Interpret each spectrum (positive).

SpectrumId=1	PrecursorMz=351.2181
95.085=285 = C7H11+,105.071=606 = C8H9+,107.087=433 = C8H11+,109.102=560 = C8H13+,
117.070=247 = C9H9+,119.086=806 = C9H11+,121.101=500 = C9H13+,131.086=355 = C10H11+,
133.101=449 = C10H13+,135.117=509 = C10H15+,136.077=262,143.086=414 = C11H11+,
145.102=737 = C11H13+,147.118=738 = C11H15+,149.134=502 = C11H17+,157.102=431 = C12H13+,
159.117=539 = C12H15+,161.133=292 = C12H17+,164.072=384,171.117=474 = C13H15+,
173.134=278 = C13H17+,177.127=242 = C12H17O+,179.108=254 = C11H15O2+,185.134=320 = C14H17+,
187.149=253 = C14H19+,197.132=254,199.149=353 = C15H19+,209.134=327,
241.195=980 = C18H25+,242.198=282,251.180=699 = C19H23+,259.205=418 = C18H27O+ (C2H4O4 lost),
269.191=928 = C19H25O+ (CH6O4 lost),287.202=999 = C19H27O2+ (CH2O2 + H2O lost),288.203=240,315.194=250 = C20H27O3+ (2 H2O lost)
Call: C20H31O5+; most likely C20H30O5 as [M+H]+. No structure assigned. Confidence 0.88. It comes off at 4.6 min.

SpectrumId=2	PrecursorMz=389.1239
120.083=22,137.060=31,146.062=22,166.087=29,
168.101=33,175.124=26,180.102=70,203.069=23,
212.108=24,223.075=28,230.139=23,240.079=43,
251.067=21,252.078=23,255.102=44 = C16H15O3+,267.101=42 = C17H15O3+,
268.074=86,269.082=23,283.097=999 = C17H15O4+,284.100=189,
285.104=41,290.141=26,297.111=170 = C18H17O4+ (C2H4O4 lost),298.112=31,
309.119=20,310.084=76,311.091=244 = C18H15O5+ (C2H6O3 lost),312.095=33,
315.124=105 = C18H19O5+ (C2H2O3 lost),325.108=241 = C19H17O5+ (CH2O2 + H2O lost),326.109=45,327.122=25,
328.094=27,343.119=70 = C19H19O6+ (CH2O2 lost),353.103=91 = C20H17O6+ (2 H2O lost),371.112=30
Call: C20H21O8+; most likely C20H20O8 as [M+H]+. No structure assigned. Confidence 0.79. It comes off at 4.4 min.

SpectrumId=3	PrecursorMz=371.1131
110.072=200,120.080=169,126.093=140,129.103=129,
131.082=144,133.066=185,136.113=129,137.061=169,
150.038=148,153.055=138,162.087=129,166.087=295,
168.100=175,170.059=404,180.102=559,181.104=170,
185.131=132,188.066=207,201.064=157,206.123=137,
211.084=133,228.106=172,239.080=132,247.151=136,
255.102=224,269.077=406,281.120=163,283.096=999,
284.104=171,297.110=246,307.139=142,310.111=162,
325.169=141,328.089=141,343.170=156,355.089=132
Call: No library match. No formula scored well. Losses from the precursor: C2H2O3 to 297.110. By mass alone: 136.113 C9H14N+. It comes off at 4.4 min.

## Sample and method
Listed for the study as a whole: Homo sapiens, Rattus norvegicus
Instrument: maXis
Preparation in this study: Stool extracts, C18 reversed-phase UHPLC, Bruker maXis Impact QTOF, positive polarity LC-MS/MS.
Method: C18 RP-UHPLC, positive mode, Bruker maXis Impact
Material: stool
Data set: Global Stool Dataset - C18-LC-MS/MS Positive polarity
Tags: Stool
